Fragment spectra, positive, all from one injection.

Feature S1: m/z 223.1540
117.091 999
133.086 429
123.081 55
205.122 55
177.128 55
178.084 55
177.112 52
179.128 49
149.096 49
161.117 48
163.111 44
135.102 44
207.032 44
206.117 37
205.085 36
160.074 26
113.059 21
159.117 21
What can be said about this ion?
[M+H]+ of C10H22O5; best candidate, uncertain: 3,6,9,12-Tetraoxatetradecan-1-ol, CCOCCOCCOCCOCCO. Likely class: Organooxygen compounds. (p = 0.68). tR 231 s.
Ranked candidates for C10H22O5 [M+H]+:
  3,6,9,12-Tetraoxatetradecan-1-ol, CCOCCOCCOCCOCCO (0.68)
  something else (0.32)
Assigned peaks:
  m/z 179.128 C8H19O4+ loss of C2H4O
  m/z 177.112 C8H17O4+ loss of C2H6O
  m/z 161.117 C8H17O3+ loss of C2H6O2
  m/z 135.102 C6H15O3+ loss of C4H8O2
  m/z 133.086 C6H13O3+ loss of C4H10O2
  m/z 123.081 C8H11O+
  m/z 117.091 C6H13O2+

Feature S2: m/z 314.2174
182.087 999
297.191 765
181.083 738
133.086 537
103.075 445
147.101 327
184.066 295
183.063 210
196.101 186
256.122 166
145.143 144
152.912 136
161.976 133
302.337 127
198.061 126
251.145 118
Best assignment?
Ion formula C13H32NO7+; adduct and structure open. This scan alone may not settle the call. tR 234 s.

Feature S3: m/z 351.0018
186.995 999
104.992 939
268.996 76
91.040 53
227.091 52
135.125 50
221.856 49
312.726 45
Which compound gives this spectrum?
Likely salt cluster ion: C8H12O8Na5+. (p = 0.97). tR 200 s.

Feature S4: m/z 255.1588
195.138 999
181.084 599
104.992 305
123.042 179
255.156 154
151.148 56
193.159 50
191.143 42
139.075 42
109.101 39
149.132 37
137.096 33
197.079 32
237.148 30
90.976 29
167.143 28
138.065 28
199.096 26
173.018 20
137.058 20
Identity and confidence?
Likely formula C14H22O4 ([M+H]+, ion C14H23O4+). tR 195 s.

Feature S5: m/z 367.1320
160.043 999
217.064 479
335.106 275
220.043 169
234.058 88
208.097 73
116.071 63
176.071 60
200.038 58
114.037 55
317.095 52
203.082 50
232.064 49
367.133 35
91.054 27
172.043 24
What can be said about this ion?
Likely COC(=O)C(NC(=O)Cc1ccccc1)C1NC(C(=O)O)C(C)(C)S1 (C17H22N2O5S, [M+H]+). (p = 0.72). tR 229 s.
Ranked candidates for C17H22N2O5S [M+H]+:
  COC(=O)C(NC(=O)Cc1ccccc1)C1NC(C(=O)O)C(C)(C)S1 (0.72)
  something else (0.28)
Assigned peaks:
  m/z 367.133 C17H23N2O5S+ precursor
  m/z 335.106 C16H19N2O4S+ loss of CH4O
  m/z 317.095 C16H17N2O3S+ loss of CH6O2
  m/z 234.058 C12H12NO2S+
  m/z 232.064 C9H14NO4S+
  m/z 220.043 C11H10NO2S+
  m/z 208.097 C11H14NO3+
  m/z 203.082 C11H11N2O2+
  m/z 200.038 C8H10NO3S+
  m/z 176.071 C10H10NO2+
  m/z 160.043 C6H10NO2S+
  m/z 116.071 C5H10NO2+
  m/z 114.037 C5H8NS+

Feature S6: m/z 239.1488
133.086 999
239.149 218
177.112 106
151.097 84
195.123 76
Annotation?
[M+H]+ of C10H22O6; best candidate, uncertain: pentaethylene glycol, OCCOCCOCCOCCOCCO. (p = 0.68). tR 177 s.
Ranked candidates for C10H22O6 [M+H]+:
  pentaethylene glycol, OCCOCCOCCOCCOCCO (0.68)
  something else (0.32)
Assigned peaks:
  m/z 239.149 C10H23O6+ precursor
  m/z 195.123 C8H19O5+ loss of C2H4O
  m/z 177.112 C8H17O4+ loss of C2H6O2
  m/z 151.097 C6H15O4+ loss of C4H8O2
  m/z 133.086 C6H13O3+

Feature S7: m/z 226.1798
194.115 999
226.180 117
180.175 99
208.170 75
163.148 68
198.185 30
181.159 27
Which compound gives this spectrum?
Ion formula probably C13H24NO2+. Some main peaks are unassigned, so the spectrum may be mixed. tR 197 s.

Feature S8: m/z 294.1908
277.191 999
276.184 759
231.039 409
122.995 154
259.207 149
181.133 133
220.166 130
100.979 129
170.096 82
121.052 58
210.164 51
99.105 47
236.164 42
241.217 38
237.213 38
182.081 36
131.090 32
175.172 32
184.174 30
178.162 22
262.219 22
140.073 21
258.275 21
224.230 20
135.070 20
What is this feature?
Ion formula probably C13H28NO6+. This scan alone may not settle the call. tR 192 s.

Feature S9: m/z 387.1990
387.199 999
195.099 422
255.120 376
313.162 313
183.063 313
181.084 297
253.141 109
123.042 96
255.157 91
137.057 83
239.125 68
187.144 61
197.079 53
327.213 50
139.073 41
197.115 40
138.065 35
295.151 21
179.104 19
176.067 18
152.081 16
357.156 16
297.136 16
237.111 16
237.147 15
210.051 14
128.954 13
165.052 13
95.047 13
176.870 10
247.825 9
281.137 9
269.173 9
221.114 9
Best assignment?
Likely formula C17H32O8 ([M+Na]+, ion C17H32NaO8+). (p = 0.86). tR 236 s.
Assigned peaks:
  m/z 387.199 C17H32NaO8+ precursor
  m/z 313.162 C14H26NaO6+ loss of C3H6O2
  m/z 295.151 C14H24NaO5+ loss of C3H8O3
  m/z 255.157 C12H24NaO4+
  m/z 255.120 C11H20NaO5+
  m/z 253.141 C12H22NaO4+
  m/z 239.125 C11H20NaO4+
  m/z 197.115 C9H18NaO3+
  m/z 197.079 C8H14NaO4+
  m/z 195.099 C9H16NaO3+
  m/z 183.063 C7H12NaO4+
  m/z 181.084 C8H14NaO3+
  m/z 179.104 C9H16NaO2+
  m/z 139.073 C6H12NaO2+
  m/z 137.057 C6H10NaO2+
  m/z 123.042 C5H8NaO2+

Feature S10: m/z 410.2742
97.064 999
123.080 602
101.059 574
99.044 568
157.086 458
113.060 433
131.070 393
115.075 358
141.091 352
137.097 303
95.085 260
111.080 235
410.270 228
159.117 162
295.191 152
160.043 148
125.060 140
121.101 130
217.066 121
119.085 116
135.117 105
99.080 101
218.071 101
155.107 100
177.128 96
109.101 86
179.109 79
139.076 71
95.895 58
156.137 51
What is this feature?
Likely formula C19H36O8 ([M+NH4]+, ion C19H40NO8+). (p = 0.89). tR 189 s.
Assigned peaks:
  m/z 410.270 C19H40NO8+ precursor
  m/z 295.191 C17H27O4+
  m/z 177.128 C12H17O+
  m/z 159.117 C12H15+
  m/z 157.086 C8H13O3+
  m/z 156.137 C9H18NO+
  m/z 155.107 C9H15O2+
  m/z 141.091 C8H13O2+
  m/z 137.097 C9H13O+
  m/z 135.117 C10H15+
  m/z 131.070 C6H11O3+
  m/z 125.060 C7H9O2+
  m/z 123.080 C8H11O+
  m/z 121.101 C9H13+
  m/z 119.085 C9H11+
  m/z 115.075 C6H11O2+
  m/z 113.060 C6H9O2+
  m/z 111.080 C7H11O+
  m/z 109.101 C8H13+
  m/z 101.059 C5H9O2+
  m/z 99.080 C6H11O+
  m/z 99.044 C5H7O2+
  m/z 97.064 C6H9O+
  m/z 95.085 C7H11+

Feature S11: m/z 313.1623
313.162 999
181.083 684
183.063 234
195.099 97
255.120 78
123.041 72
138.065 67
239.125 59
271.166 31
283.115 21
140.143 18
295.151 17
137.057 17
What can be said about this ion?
Likely formula C14H26O6 ([M+Na]+, ion C14H26NaO6+). (p = 0.86). tR 239 s.
Assigned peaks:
  m/z 313.162 C14H26NaO6+ precursor
  m/z 255.120 C11H20NaO5+ loss of C3H6O
  m/z 239.125 C11H20NaO4+ loss of C3H6O2
  m/z 195.099 C9H16NaO3+
  m/z 183.063 C7H12NaO4+
  m/z 181.083 C8H14NaO3+
  m/z 123.041 C5H8NaO2+

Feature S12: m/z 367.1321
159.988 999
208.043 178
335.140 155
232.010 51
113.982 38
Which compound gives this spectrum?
Ion formula C17H23N2O5S+; adduct and structure open. This scan alone may not settle the call. Some main peaks are unassigned, so the spectrum may be mixed. tR 163 s.

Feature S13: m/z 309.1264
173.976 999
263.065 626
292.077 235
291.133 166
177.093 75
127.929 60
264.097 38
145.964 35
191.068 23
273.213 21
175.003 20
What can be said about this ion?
Ion formula C15H21N2O3S+; adduct and structure open. This scan alone may not settle the call. Some main peaks are unassigned, so the spectrum may be mixed. tR 180 s.

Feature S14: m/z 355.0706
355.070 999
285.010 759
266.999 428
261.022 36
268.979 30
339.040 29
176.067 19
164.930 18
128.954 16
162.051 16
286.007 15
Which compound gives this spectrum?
Reads as siloxane background ion. (p = 0.95). tR 214 s.

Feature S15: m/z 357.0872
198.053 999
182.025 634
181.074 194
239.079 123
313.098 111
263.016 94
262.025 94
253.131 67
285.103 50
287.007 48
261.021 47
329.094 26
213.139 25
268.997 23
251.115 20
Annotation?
Likely Penicillin G, CC1(C)SC2C(NC(=O)Cc3ccccc3)C(=O)N2C1C(=O)O or a close isomer (C16H18N2O4S, [M+Na]+). (p = 0.89). tR 223 s.
Ranked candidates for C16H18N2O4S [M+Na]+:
  Penicillin G, CC1(C)SC2C(NC(=O)Cc3ccccc3)C(=O)N2C1C(=O)O (0.89)
  something else (0.11)
Assigned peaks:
  m/z 313.098 C15H18N2NaO2S+ loss of CO2
  m/z 285.103 C14H18N2NaOS+ loss of C2O3
  m/z 261.021 C13H9O4S+ loss of C3H9N2Na
  m/z 253.131 C14H18N2NaO+
  m/z 239.079 C12H12N2NaO2+
  m/z 198.053 C10H9NNaO2+
  m/z 182.025 C6H9NNaO2S+
  m/z 181.074 C10H10N2Na+

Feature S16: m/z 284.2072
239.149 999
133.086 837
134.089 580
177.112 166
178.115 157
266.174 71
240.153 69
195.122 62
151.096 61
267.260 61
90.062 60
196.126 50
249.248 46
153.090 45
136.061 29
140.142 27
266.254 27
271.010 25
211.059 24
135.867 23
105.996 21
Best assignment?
Neutral losses: C2H7N to 239.149. tR 225 s.

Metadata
Sample origin: Homo sapiens
Acquired on: LTQ Orbitrap Velos
Study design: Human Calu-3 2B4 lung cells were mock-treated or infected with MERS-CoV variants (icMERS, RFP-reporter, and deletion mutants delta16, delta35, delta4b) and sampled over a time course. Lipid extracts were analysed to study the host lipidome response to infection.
Time: 18 hours
Material: Calu-3 2B4 cells
Treatment: MERS-CoV delta35 mutant infection
Method: lipidomics, positive mode
Data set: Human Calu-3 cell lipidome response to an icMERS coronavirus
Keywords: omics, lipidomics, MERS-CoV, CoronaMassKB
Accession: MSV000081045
